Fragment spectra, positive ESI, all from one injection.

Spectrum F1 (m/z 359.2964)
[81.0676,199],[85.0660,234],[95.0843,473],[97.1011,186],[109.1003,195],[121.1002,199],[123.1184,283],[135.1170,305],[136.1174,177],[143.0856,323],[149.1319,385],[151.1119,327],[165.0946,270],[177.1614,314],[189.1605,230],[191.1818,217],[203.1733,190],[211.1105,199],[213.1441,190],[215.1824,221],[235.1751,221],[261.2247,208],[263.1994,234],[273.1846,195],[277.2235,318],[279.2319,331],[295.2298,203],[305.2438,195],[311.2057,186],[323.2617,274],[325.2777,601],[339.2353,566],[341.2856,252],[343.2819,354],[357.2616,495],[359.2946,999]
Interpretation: Best ion formula, uncertain: C24H39O2+. Some main peaks are unassigned, so the spectrum may be mixed. Retention time: 493 s.

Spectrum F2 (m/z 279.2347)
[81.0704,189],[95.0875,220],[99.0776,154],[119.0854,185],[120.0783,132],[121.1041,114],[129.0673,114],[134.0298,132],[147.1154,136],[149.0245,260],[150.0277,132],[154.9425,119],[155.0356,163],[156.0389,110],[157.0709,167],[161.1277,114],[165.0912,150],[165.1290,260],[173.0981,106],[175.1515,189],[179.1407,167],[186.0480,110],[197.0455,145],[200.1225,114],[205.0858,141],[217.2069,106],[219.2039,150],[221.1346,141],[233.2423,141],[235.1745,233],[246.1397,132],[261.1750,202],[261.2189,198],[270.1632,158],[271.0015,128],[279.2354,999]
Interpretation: Composition C18H31O2+; not identified further. This scan alone may not settle the call. Some main peaks are unassigned, so the spectrum may be mixed. Retention time: 495 s.

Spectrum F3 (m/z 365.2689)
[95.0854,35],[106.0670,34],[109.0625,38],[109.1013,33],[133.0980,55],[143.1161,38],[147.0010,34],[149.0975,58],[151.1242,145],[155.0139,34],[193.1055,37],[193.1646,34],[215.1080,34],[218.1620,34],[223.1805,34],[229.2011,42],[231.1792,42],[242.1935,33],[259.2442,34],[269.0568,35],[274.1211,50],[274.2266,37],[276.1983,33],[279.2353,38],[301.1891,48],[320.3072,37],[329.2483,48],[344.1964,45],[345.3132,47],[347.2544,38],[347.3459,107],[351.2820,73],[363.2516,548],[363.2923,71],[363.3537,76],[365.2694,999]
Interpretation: Candidate ion formulas, none certain: C18H33N6O2+ (50% of fragment height). Low-mass fragments fit 151.1242 C9H15N2+. Retention time: 496 s.

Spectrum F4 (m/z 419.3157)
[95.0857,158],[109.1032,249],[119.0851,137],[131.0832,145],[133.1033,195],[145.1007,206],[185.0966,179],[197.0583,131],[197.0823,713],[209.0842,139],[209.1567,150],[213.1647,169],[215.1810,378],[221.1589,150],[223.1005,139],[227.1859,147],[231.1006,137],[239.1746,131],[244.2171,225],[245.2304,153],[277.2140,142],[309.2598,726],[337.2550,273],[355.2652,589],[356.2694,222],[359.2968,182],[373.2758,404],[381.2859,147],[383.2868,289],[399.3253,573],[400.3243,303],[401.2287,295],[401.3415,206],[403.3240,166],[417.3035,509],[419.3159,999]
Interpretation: Best ion formula, uncertain: C26H43O4+. Retention time: 491 s.

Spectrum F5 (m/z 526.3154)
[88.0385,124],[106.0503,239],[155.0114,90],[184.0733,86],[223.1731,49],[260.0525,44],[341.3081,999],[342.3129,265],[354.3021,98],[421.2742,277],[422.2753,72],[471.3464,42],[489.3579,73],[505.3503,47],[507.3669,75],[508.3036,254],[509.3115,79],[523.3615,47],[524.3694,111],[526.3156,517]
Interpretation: Probably LPS 18:0, C24H48NO9P, as [M+H]+. Retention time: 494 s.
Fragment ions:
- 88.0385 = C3H6NO2+
- 106.0503 = C3H8NO3+
- 155.0114 = C3H8O5P+
- 184.0733 = C5H15NO4P+
- 341.3081 = C21H41O3+
- 354.3021 = C21H40NO3+
- 421.2742 = C21H42O6P+
- 508.3036 = C24H47NO8P+ loss of H2O
- 526.3156 = precursor

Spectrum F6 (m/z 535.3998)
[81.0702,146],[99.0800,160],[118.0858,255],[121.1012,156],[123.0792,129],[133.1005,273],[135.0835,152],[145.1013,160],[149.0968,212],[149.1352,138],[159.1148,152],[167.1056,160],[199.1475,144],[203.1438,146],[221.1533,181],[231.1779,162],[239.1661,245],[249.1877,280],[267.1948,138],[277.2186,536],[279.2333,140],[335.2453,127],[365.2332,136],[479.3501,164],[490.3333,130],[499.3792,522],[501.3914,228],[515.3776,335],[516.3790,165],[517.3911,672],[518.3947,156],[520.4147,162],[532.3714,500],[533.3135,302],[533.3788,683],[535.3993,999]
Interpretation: Neutral losses: H2O to 517.3911, 2 H2O to 499.3792. Low-mass fragments fit 118.0858 C5H12NO2+. Retention time: 493 s.

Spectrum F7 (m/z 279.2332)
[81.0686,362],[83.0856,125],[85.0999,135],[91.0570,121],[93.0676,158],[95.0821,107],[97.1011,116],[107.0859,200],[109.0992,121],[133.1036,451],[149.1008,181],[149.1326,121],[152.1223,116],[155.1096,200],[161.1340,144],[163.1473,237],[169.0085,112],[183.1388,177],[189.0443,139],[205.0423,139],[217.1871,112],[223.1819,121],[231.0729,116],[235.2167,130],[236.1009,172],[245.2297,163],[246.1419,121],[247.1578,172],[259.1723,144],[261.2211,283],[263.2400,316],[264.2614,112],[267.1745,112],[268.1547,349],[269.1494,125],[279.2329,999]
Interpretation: Composition C18H31O2+; not identified further. Some main peaks are unassigned, so the spectrum may be mixed. Retention time: 496 s.

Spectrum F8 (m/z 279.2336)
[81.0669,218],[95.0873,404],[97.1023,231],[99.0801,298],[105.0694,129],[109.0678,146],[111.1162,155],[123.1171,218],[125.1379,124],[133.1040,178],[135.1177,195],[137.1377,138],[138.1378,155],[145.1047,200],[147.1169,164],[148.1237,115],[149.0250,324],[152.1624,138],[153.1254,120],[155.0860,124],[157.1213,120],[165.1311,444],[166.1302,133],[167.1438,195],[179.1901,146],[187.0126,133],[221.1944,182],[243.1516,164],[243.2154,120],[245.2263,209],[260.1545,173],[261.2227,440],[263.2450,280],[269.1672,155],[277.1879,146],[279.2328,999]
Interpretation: Composition C18H31O2+; not identified further. Some main peaks are unassigned, so the spectrum may be mixed. Retention time: 492 s.

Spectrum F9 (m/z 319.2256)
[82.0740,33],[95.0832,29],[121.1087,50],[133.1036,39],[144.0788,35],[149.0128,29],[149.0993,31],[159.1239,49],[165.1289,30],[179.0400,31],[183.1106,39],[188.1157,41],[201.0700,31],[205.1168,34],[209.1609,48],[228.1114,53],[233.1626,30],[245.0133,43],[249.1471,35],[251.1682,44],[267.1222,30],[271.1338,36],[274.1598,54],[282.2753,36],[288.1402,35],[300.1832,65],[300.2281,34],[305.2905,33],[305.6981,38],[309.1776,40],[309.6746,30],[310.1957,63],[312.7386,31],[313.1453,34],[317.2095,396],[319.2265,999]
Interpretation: Composition C18H32NaO3+; not identified further. Another ion of the same compound would help confirm this. Retention time: 491 s.

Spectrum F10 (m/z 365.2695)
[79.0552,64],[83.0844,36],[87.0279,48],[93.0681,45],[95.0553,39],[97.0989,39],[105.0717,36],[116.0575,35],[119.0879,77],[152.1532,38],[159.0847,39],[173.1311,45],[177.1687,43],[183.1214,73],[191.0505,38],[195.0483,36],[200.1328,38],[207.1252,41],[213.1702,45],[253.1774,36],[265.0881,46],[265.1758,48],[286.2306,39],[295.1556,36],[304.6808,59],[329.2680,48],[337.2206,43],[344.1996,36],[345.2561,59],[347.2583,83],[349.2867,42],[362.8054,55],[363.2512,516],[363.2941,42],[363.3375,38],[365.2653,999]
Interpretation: Candidate ion formulas, none certain: C17H37N2O6+ (37% of fragment height). Neutral losses: H2O to 347.2583. Low-mass fragments fit 83.0844 C6H11+, 79.0552 C6H7+. Retention time: 493 s.

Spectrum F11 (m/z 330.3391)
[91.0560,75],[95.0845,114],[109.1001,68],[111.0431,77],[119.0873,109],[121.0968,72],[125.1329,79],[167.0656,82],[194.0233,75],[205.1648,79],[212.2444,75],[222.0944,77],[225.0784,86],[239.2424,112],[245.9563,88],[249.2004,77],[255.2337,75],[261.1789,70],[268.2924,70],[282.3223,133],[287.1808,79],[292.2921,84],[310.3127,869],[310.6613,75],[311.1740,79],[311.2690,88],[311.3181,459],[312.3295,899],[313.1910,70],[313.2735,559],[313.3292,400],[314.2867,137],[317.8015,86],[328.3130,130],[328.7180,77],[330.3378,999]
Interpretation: Best ion formula, uncertain: C20H44NO2+. Retention time: 494 s.

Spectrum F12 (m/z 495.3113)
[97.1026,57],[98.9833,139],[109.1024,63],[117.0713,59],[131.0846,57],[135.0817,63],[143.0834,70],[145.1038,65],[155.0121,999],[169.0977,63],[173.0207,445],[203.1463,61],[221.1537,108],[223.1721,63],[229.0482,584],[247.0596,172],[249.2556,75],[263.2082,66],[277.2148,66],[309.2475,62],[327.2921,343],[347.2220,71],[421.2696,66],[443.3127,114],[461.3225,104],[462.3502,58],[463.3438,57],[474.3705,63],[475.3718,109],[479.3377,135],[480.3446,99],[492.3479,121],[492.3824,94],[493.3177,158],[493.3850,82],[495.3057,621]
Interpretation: Tentatively the lipid LPG O-18:2 (C24H47O8P, [M+H]+). Retention time: 495 s.
Fragment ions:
- 97.1026 = C7H13+
- 98.9833 = H4O4P+
- 109.1024 = C8H13+
- 117.0713 = C9H9+
- 135.0817 = C9H11O+
- 173.0207 = C3H10O6P+
- 221.1537 = C14H21O2+
- 223.1721 = C14H23O2+
- 229.0482 = C6H14O7P+
- 327.2921 = C20H39O3+
- 347.2220 = C21H31O4+
- 421.2696 = C21H42O6P+ loss of C3H6O2
- 495.3057 = precursor

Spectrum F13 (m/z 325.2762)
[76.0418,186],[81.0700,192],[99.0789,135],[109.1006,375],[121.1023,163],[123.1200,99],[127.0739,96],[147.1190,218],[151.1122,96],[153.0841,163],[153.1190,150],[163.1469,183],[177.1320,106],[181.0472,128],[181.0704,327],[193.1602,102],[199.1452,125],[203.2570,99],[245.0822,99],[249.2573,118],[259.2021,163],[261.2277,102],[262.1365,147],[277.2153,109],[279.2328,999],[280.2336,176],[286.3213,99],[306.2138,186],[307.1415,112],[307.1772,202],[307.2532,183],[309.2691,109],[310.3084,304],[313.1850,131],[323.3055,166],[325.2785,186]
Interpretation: Best ion formula, uncertain: C20H37O3+. This scan alone may not settle the call. Some main peaks are unassigned, so the spectrum may be mixed. Retention time: 496 s.

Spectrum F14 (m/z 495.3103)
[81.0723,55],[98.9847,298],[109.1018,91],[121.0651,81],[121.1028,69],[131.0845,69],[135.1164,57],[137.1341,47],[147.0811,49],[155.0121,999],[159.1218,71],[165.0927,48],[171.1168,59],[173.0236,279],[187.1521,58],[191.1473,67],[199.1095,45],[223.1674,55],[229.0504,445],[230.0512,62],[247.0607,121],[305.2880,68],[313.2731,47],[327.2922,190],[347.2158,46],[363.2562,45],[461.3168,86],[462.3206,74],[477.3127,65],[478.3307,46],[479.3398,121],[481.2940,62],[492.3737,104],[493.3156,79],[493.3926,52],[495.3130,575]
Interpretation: Tentatively the lipid LPG O-18:2 (C24H47O8P, [M+H]+). Retention time: 494 s.
Fragment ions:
- 98.9847 = H4O4P+
- 109.1018 = C8H13+
- 121.0651 = C8H9O+
- 121.1028 = C9H13+
- 135.1164 = C10H15+
- 137.1341 = C10H17+
- 147.0811 = C10H11O+
- 165.0927 = C10H13O2+
- 171.1168 = C13H15+
- 199.1095 = C7H20O4P+
- 305.2880 = C21H37O+
- 313.2731 = C19H37O3+
- 327.2922 = C20H39O3+
- 363.2562 = C22H35O4+
- 481.2940 = C23H46O8P+ loss of CH2
- 495.3130 = precursor

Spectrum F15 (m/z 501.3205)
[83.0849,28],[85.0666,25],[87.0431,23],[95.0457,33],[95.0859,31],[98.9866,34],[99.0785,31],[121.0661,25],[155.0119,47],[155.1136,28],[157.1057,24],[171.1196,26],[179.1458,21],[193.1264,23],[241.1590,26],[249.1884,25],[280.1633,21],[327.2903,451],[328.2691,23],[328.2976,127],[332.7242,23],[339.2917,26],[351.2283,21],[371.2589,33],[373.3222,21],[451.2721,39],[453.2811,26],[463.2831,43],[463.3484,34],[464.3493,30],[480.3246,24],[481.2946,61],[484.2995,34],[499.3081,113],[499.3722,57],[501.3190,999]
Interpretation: Best ion formula, uncertain: C30H45O6+. This scan alone may not settle the call. Retention time: 495 s.
Fragment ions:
- 83.0849 = C6H11+
- 85.0666 = C5H9O+
- 87.0431 = C4H7O2+
- 95.0859 = C7H11+
- 121.0661 = C8H9O+
- 179.1458 = C12H19O+
- 241.1590 = C17H21O+
- 249.1884 = C16H25O2+
- 327.2903 = C20H39O3+
- 339.2917 = C21H39O3+
- 371.2589 = C24H35O3+
- 501.3190 = precursor

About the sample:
Organism or sample type: Mus musculus
Mass spectrometer: maXis
Study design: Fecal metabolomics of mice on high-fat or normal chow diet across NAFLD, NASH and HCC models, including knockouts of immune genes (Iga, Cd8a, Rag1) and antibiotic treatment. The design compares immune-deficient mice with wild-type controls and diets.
This injection: time: 6 months; strain: C57Bl/6; extract: ethanol-water (9:1); method: reverse phase C18, ESI positive, maXis Impact HD; health: obese, CD8KO; material: feces; genotype: Cd8a knockout; treatment: high-fat diet; antibiotics: none
Project: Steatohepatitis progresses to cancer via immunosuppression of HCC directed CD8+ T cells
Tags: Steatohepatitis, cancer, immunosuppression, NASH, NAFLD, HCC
